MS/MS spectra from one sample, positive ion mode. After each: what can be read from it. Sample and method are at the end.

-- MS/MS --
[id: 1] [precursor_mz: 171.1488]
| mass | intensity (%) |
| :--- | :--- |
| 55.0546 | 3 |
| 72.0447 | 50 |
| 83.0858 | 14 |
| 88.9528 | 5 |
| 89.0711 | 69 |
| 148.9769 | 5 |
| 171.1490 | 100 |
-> C9H19N2O+; most likely C9H18N2O as [M+H]+. No structure assigned. Elutes at 16.2 min.
Annotated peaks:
  171.1490: C9H19N2O+ precursor
  89.0711: C3H9N2O+
  83.0858: C6H11+
  72.0447: C3H6NO+
  55.0546: C4H7+
Possible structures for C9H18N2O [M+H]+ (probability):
  0.14 3-Cyclohexyl-1,1-dimethylurea, CN(C)C(=O)NC1CCCCC1
  0.86 other

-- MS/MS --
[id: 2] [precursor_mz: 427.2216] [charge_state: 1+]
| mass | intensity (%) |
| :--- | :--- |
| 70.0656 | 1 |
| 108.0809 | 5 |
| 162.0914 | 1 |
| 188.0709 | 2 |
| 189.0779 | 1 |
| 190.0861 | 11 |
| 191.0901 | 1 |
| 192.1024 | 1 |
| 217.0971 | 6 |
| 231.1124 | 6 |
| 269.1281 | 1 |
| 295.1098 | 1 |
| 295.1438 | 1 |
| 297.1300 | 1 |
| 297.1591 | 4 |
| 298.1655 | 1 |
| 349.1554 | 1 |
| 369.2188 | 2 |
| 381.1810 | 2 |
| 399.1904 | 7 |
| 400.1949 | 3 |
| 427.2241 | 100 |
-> C24H31N2O5+; most likely C24H30N2O5 as [M+H]+. No structure assigned. Elutes at 16.2 min.
Annotated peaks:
  427.2241: C24H31N2O5+ precursor
  399.1904: C22H27N2O5+
  381.1810: C22H25N2O4+
  369.2188: C22H29N2O3+
  349.1554: C21H21N2O3+
  298.1655: C15H24NO5+
  297.1591: C18H21N2O2+
  295.1438: C18H19N2O2+
  269.1281: C16H17N2O2+
  231.1124: C13H15N2O2+
  217.0971: C12H13N2O2+
  192.1024: C11H14NO2+
  190.0861: C11H12NO2+
  189.0779: C11H11NO2+•
  188.0709: C11H10NO2+
  162.0914: C10H12NO+
  108.0809: C7H10N+
  70.0656: C4H8N+

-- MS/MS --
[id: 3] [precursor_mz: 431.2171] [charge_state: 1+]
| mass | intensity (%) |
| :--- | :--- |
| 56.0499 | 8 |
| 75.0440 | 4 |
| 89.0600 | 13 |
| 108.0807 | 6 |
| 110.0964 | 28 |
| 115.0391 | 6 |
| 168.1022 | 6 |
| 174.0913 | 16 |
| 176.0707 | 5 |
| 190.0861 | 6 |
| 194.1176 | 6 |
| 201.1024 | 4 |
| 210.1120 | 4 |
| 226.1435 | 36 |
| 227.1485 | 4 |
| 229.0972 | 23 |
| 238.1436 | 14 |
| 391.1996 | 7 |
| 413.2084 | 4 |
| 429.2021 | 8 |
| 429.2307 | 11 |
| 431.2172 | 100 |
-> Tentatively CCC1CN2CCC3(OO)C(=Nc4cccc(OC)c43)C2CC1C(=COC)C(=O)OC or a related isomer (C23H30N2O6, [M+H]+). Elutes at 16.2 min.
Annotated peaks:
  431.2172: C23H31N2O6+ precursor
  413.2084: C23H29N2O5+
  391.1996: C21H29NO6+•
  238.1436: C13H20NO3+
  229.0972: C13H13N2O2+
  226.1435: C12H20NO3+
  210.1120: C11H16NO3+
  201.1024: C12H13N2O+
  194.1176: C11H16NO2+
  190.0861: C11H12NO2+
  176.0707: C10H10NO2+
  174.0913: C11H12NO+
  168.1022: C9H14NO2+
  115.0391: C5H7O3+
  110.0964: C7H12N+
  108.0807: C7H10N+
  75.0440: C3H7O2+
  56.0499: C3H6N+

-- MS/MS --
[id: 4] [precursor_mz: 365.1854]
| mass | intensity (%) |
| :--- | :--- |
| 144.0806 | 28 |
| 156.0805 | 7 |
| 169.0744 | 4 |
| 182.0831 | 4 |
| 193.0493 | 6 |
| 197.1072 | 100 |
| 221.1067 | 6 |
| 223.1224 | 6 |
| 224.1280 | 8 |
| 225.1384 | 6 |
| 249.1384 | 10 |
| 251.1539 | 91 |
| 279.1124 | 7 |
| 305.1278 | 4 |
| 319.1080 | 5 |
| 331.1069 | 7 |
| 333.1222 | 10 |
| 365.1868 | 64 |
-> C22H25N2O3+; most likely C22H24N2O3 as [M+H]+. No structure assigned. Elutes at 16.2 min.
Annotated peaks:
  365.1868: C22H25N2O3+ precursor
  305.1278: C19H17N2O2+
  279.1124: C17H15N2O2+
  251.1539: C17H19N2+
  249.1384: C17H17N2+
  225.1384: C15H17N2+
  224.1280: C12H18NO3+
  223.1224: C15H15N2+
  221.1067: C15H13N2+
  197.1072: C13H13N2+
  156.0805: C11H10N+
  144.0806: C10H10N+

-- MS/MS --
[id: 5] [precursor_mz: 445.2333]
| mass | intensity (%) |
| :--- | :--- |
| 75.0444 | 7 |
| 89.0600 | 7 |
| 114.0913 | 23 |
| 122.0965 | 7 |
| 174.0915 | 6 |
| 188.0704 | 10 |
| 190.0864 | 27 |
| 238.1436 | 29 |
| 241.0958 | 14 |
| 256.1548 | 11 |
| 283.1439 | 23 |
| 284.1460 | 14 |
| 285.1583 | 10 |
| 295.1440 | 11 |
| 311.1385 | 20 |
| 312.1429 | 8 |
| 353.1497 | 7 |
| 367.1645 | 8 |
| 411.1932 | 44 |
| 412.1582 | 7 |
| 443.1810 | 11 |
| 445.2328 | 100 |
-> C24H33N2O6+; most likely C24H32N2O6 as [M+H]+. No structure assigned. A better scan would help confirm this. Elutes at 16.2 min.
Annotated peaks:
  445.2328: C24H33N2O6+ precursor
  411.1932: C23H27N2O5+
  367.1645: C21H23N2O4+
  311.1385: C18H19N2O3+
  295.1440: C18H19N2O2+
  285.1583: C17H21N2O2+
  283.1439: C17H19N2O2+
  256.1548: C13H22NO4+
  241.0958: C11H15NO5+•
  238.1436: C13H20NO3+
  190.0864: C11H12NO2+
  188.0704: C11H10NO2+
  174.0915: C11H12NO+
  122.0965: C8H12N+
  114.0913: C6H12NO+
  75.0444: C3H7O2+

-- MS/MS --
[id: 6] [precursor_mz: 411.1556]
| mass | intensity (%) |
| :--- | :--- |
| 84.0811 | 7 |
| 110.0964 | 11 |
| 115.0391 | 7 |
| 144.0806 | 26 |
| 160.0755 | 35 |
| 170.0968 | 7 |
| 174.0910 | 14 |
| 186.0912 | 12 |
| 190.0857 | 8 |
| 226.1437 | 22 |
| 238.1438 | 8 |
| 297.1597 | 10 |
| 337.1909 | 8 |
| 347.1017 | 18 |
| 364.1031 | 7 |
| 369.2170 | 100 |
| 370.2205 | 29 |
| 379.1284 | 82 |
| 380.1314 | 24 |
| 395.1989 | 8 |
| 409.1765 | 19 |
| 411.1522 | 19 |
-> Neutral losses: CH4O to 379.1284. Fragments with one fitting formula: 170.0968 C12H12N+, 144.0806 C10H10N+, 115.0391 C5H7O3+, 110.0964 C7H12N+, 84.0811 C5H10N+. Formula: undetermined. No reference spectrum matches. Elutes at 16.2 min.

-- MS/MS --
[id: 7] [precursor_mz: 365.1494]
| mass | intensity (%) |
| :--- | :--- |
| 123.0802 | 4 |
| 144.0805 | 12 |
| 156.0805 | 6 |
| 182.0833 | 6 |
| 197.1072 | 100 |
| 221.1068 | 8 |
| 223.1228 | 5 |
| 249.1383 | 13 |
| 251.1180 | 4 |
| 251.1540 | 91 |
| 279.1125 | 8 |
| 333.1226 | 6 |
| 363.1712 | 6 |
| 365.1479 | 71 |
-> C21H21N2O4+; most likely C21H20N2O4 as [M+H]+. No structure assigned. Elutes at 16.2 min.
Annotated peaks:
  365.1479: C21H21N2O4+ precursor
  333.1226: C20H17N2O3+
  279.1125: C17H15N2O2+
  251.1540: C17H19N2+
  251.1180: C16H15N2O+
  249.1383: C17H17N2+
  223.1228: C15H15N2+
  221.1068: C15H13N2+
  197.1072: C13H13N2+
  156.0805: C11H10N+
  144.0805: C10H10N+
  123.0802: C8H11O+

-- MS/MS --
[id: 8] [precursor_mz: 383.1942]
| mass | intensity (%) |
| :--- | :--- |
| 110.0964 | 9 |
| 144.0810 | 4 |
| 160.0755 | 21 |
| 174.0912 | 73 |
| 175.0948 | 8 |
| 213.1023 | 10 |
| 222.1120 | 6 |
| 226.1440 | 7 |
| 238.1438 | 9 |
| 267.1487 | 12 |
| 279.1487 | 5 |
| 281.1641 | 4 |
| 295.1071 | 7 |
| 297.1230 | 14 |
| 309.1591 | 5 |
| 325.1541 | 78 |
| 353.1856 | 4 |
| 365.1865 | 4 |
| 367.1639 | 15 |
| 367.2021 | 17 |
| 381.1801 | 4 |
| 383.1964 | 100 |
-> Ion formula probably C22H27N2O4+. Possibly formed in the source. Elutes at 16.2 min.
Annotated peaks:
  383.1964: C22H27N2O4+ precursor
  367.1639: C21H23N2O4+
  365.1865: C22H25N2O3+
  353.1856: C21H25N2O3+
  325.1541: C19H21N2O3+
  309.1591: C19H21N2O2+
  297.1230: C17H17N2O3+
  295.1071: C17H15N2O3+
  281.1641: C18H21N2O+
  279.1487: C18H19N2O+
  267.1487: C17H19N2O+
  238.1438: C13H20NO3+
  226.1440: C12H20NO3+
  222.1120: C12H16NO3+
  213.1023: C13H13N2O+
  174.0912: C11H12NO+
  160.0755: C10H10NO+
  144.0810: C10H10N+
  110.0964: C7H12N+

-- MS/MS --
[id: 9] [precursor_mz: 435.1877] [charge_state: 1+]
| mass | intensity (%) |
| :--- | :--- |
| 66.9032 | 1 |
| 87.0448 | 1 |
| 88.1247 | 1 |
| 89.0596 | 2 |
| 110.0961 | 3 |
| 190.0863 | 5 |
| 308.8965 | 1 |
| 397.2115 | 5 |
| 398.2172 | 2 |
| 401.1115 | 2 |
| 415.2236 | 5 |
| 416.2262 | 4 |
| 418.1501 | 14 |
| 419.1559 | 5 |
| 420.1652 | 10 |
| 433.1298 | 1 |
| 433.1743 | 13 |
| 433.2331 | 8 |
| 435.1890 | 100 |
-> Composition C23H28N2NaO5+; not identified further. Another ion of the same compound would help confirm this. Elutes at 16.2 min.

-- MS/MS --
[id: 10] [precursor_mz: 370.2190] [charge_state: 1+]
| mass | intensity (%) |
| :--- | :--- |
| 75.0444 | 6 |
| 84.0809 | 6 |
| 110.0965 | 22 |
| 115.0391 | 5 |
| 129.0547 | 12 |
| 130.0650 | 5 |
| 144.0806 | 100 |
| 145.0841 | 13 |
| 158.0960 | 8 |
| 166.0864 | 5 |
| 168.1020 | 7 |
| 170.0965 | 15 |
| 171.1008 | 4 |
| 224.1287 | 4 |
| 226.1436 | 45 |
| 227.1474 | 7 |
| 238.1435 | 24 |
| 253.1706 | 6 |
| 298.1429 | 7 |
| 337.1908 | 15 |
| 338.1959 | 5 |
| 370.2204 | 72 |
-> Tentatively Hirsutine, CCC1CN2CCc3c([nH]c4ccccc34)C2CC1C(=COC)C(=O)OC (C22H28N2O3, [M+H]+). The selected precursor is its M+1 isotope peak. Elutes at 16.3 min.

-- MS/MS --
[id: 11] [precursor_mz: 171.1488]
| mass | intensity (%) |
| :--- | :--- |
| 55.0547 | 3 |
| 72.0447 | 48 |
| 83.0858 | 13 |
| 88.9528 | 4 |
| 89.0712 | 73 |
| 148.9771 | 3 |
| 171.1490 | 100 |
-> C9H19N2O+; most likely C9H18N2O as [M+H]+. No structure assigned. Elutes at 16.3 min.
Annotated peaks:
  171.1490: C9H19N2O+ precursor
  89.0712: C3H9N2O+
  83.0858: C6H11+
  72.0447: C3H6NO+
  55.0547: C4H7+
Possible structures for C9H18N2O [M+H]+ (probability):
  0.14 3-Cyclohexyl-1,1-dimethylurea, CN(C)C(=O)NC1CCCCC1
  0.86 other

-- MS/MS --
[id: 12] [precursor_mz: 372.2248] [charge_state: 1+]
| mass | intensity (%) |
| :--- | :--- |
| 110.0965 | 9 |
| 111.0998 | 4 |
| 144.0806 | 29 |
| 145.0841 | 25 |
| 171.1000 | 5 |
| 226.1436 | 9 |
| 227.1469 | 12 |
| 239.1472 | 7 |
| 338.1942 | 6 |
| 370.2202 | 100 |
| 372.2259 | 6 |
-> Fragments with one fitting formula: 144.0806 C10H10N+, 110.0965 C7H12N+. Formula: undetermined. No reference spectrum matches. Elutes at 16.3 min.

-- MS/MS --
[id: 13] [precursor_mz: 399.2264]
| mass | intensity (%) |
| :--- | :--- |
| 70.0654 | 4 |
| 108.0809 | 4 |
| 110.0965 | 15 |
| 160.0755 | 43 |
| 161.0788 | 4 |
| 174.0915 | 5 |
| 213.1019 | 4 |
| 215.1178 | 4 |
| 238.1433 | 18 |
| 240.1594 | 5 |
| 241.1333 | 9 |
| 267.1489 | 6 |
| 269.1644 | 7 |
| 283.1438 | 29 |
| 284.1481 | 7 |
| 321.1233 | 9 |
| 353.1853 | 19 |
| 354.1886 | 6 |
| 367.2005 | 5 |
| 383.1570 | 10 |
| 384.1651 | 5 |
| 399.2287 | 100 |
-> C23H31N2O4+; most likely C23H30N2O4 as [M+H]+. No structure assigned. Likely class: Indolizidines. A better scan would help confirm this. Elutes at 16.3 min.
Annotated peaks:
  399.2287: C23H31N2O4+ precursor
  367.2005: C22H27N2O3+
  353.1853: C21H25N2O3+
  283.1438: C17H19N2O2+
  269.1644: C17H21N2O+
  267.1489: C17H19N2O+
  241.1333: C15H17N2O+
  240.1594: C13H22NO3+
  238.1433: C13H20NO3+
  215.1178: C13H15N2O+
  213.1019: C13H13N2O+
  174.0915: C11H12NO+
  160.0755: C10H10NO+
  110.0965: C7H12N+
  108.0809: C7H10N+
  70.0654: C4H8N+

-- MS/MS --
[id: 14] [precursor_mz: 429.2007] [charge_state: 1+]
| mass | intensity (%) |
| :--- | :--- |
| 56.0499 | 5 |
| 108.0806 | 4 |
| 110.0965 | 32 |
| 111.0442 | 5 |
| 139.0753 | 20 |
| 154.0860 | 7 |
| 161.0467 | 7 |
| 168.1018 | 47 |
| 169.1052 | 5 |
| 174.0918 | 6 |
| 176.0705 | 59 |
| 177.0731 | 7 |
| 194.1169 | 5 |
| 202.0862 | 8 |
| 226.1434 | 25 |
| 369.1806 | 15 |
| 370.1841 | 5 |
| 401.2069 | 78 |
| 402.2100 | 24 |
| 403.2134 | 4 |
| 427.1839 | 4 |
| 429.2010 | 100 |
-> Ion formula probably C23H29N2O6+. Elutes at 16.3 min.
Annotated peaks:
  429.2010: C23H29N2O6+ precursor
  401.2069: C22H29N2O5+
  369.1806: C21H25N2O4+
  226.1434: C12H20NO3+
  202.0862: C12H12NO2+
  194.1169: C11H16NO2+
  176.0705: C10H10NO2+
  174.0918: C11H12NO+
  168.1018: C9H14NO2+
  154.0860: C8H12NO2+
  139.0753: C8H11O2+
  111.0442: C6H7O2+
  110.0965: C7H12N+
  108.0806: C7H10N+
  56.0499: C3H6N+

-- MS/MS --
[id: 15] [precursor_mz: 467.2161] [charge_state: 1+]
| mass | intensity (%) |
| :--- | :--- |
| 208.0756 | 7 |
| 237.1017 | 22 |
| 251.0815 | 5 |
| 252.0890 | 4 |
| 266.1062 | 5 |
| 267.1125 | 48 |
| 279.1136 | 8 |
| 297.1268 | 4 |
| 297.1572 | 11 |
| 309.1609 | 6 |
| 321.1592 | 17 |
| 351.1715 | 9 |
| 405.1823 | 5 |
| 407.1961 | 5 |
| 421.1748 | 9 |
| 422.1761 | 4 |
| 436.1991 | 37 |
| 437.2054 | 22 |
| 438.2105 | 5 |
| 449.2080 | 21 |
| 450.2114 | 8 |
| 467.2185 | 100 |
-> Ion formula probably C24H32N2NaO6+. Another ion of the same compound would help confirm this. Elutes at 16.3 min.
Annotated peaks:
  467.2185: C24H32N2NaO6+ precursor
  437.2054: C23H30N2NaO5+
  436.1991: C23H29N2NaO5+•
  421.1748: C22H26N2NaO5+
  351.1715: C21H23N2O3+
  297.1572: C16H22N2NaO2+
  297.1268: C22H17O+
  279.1136: C17H15N2O2+
  267.1125: C16H15N2O2+
  266.1062: C16H14N2O2+•
  251.0815: C15H11N2O2+
  237.1017: C15H13N2O+
  208.0756: C14H10NO+

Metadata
Organism or sample type: Mitragyna speciosa
Mass spectrometer: Q Exactive Plus
Material: leaf
Method: positive mode, Q Exactive Plus
Strain: red vein
Dataset: Mitragyna speciosa alkaloid fraction from MeOH crude extract
Tags: Natural Product
